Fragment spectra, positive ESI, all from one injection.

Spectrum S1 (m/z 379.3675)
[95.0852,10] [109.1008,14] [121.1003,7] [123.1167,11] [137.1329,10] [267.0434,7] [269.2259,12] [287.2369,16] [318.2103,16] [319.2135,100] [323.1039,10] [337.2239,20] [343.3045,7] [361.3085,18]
Low-mass fragments fit 137.1329 C10H17+, 123.1167 C9H15+, 109.1008 C8H13+, 95.0852 C7H11+. No confident formula. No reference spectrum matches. Retention time: 1326 s.

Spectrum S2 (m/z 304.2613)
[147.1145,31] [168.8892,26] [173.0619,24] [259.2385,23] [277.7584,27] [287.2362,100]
The ion is C20H34NO+. A better scan would help confirm this. Retention time: 1336 s.

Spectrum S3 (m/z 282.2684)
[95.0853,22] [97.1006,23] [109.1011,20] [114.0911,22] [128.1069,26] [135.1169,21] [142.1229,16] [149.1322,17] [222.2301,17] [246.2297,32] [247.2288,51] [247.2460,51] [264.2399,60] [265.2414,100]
No confident formula. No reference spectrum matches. Retention time: 1331 s.

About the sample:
Organism: Homo sapiens
Acquired on: LTQ Orbitrap Velos
Preparation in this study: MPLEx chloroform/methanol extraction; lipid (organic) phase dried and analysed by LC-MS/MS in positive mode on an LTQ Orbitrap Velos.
Time: 24 hours
Treatment: mock infection
Method: lipidomics, positive mode
Material: Calu-3 2B4 cells
Dataset: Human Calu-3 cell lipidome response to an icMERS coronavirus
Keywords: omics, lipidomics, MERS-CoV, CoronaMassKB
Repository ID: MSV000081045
